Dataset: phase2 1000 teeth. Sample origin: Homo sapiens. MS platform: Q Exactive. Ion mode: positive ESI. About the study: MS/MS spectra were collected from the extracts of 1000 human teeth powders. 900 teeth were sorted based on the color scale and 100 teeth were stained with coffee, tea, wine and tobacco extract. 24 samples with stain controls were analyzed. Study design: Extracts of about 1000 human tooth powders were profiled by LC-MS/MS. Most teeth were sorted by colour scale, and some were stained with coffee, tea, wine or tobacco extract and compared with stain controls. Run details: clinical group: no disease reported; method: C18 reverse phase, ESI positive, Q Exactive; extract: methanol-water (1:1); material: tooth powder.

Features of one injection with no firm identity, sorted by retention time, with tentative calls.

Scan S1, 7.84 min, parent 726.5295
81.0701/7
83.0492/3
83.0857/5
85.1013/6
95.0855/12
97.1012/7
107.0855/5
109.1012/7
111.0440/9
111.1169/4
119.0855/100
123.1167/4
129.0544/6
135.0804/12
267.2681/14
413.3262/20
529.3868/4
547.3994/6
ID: Ranked ion formulas (unconfirmed): C44H72NO7+ (score 0.38, explains 100%). Fragments with one fitting formula: 119.0855 C9H11+, 109.1012 C8H13+, 97.1012 C7H13+, 95.0855 C7H11+, 85.1013 C6H13+, 81.0701 C6H9+.

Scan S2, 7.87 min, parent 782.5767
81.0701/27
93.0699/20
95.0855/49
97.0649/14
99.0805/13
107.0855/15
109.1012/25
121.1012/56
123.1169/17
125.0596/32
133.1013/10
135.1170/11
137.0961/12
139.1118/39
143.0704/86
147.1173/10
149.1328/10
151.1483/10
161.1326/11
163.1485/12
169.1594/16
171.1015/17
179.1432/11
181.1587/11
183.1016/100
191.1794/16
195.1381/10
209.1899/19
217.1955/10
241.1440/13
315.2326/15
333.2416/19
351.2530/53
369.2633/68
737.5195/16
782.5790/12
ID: Likely formula C44H76O10 ([M+NH4]+, ion C44H80NO10+). (p = 0.76).
Peak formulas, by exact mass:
782.5790 precursor
737.5195 C42H73O10+ (C2H7N lost)
369.2633 C21H37O5+
351.2530 C21H35O4+
333.2416 C21H33O3+
315.2326 C21H31O2+
241.1440 C13H21O4+
217.1955 C16H25+
209.1899 C14H25O+
195.1381 C12H19O2+
191.1794 C14H23+
183.1016 C10H15O3+
181.1587 C12H21O+
179.1432 C12H19O+
171.1015 C9H15O3+
169.1594 C11H21O+
163.1485 C12H19+
161.1326 C12H17+
151.1483 C11H19+
149.1328 C11H17+
147.1173 C11H15+
143.0704 C7H11O3+
139.1118 C9H15O+
137.0961 C9H13O+
135.1170 C10H15+
133.1013 C10H13+
125.0596 C7H9O2+
123.1169 C9H15+
121.1012 C9H13+
109.1012 C8H13+
107.0855 C8H11+
99.0805 C6H11O+
97.0649 C6H9O+
95.0855 C7H11+
93.0699 C7H9+
81.0701 C6H9+

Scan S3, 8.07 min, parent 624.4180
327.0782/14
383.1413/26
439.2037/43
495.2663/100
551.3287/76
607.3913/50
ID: Best ion formula, uncertain: C38H59NO4P+. (p = 0.64).
Ranked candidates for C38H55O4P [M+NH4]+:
CC(C)(C)c1ccc(OP(=O)(Oc2ccc(C(C)(C)C)cc2C(C)(C)C)Oc2ccc(C(C)(C)C)cc2C(C)(C)C)cc1 (in silico): 17%
something else: 83%
Peak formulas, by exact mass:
607.3913 C38H56O4P+ (NH3 lost)
551.3287 C34H48O4P+ (C4H11N lost)
495.2663 C30H40O4P+
439.2037 C26H32O4P+
383.1413 C22H24O4P+
327.0782 C18H16O4P+
